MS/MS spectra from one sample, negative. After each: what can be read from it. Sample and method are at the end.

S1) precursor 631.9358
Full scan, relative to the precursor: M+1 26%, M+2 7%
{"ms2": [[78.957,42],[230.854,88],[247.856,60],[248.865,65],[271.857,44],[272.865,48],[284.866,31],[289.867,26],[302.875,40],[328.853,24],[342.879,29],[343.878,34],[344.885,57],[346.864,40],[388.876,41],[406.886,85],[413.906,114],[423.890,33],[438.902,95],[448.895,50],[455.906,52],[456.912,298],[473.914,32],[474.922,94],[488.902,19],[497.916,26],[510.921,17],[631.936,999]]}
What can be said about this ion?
Reads as inorganic or metal-containing ion. RT 13.8 min. Energy setting: 30.

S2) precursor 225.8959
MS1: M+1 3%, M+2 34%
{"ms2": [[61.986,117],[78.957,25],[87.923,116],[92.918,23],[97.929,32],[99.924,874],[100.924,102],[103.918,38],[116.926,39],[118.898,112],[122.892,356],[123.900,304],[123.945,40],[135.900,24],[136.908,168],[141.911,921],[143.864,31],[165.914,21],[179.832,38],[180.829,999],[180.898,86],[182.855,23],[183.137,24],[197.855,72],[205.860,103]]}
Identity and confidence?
Reads as inorganic or metal-containing ion. RT 13.8 min. Energy setting: 30.

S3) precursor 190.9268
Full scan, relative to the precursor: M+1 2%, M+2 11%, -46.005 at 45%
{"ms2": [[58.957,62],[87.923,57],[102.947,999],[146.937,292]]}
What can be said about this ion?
Reads as inorganic or metal-containing ion. RT 13.8 min. Energy setting: 30.

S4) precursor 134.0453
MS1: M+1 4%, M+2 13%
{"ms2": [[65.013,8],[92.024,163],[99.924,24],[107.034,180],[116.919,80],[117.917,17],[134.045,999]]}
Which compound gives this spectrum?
Ion formula C4H8NO4-; adduct and structure open. Another ion of the same compound would help confirm this. RT 13.8 min. Energy setting: 30.

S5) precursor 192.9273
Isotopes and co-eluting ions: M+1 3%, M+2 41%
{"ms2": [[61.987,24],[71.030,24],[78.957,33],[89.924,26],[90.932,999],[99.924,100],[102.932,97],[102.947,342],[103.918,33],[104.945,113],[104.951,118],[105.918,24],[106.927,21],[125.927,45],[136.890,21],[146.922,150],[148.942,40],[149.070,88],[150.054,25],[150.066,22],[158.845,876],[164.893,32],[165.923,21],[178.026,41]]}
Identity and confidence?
Reads as inorganic or metal-containing ion. RT 13.8 min. Energy setting: 30.

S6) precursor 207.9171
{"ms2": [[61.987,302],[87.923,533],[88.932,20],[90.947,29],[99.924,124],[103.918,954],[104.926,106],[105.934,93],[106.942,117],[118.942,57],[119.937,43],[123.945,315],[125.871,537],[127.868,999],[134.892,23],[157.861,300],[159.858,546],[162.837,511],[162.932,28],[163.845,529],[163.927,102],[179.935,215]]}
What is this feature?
Reads as inorganic or metal-containing ion. The spectrum may be mixed. RT 13.8 min. Energy setting: 30.

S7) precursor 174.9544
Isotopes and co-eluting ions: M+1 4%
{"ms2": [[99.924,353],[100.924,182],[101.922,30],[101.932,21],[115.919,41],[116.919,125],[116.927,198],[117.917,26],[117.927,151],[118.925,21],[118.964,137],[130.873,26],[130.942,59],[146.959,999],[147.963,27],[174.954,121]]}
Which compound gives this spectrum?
Reads as inorganic or metal-containing ion. RT 13.8 min. Energy setting: 30.

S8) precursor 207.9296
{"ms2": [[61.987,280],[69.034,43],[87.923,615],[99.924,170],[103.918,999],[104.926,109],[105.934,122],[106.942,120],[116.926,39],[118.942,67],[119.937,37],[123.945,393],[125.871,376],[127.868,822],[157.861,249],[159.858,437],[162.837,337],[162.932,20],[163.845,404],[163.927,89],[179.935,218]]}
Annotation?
Reads as inorganic or metal-containing ion. RT 13.8 min. Energy setting: 30.

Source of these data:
Organism or sample type: Homo sapiens
Preparation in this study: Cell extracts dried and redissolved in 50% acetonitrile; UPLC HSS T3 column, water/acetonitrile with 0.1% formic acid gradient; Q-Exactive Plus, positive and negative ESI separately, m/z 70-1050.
Material: colorectal cancer cells
Genotype: wild type (negative control shRNA)
Method: negative mode, HSS T3 reversed phase
Treatment: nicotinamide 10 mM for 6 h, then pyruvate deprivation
Strain: RKO
Time: 72 h pyruvate deprivation
Title: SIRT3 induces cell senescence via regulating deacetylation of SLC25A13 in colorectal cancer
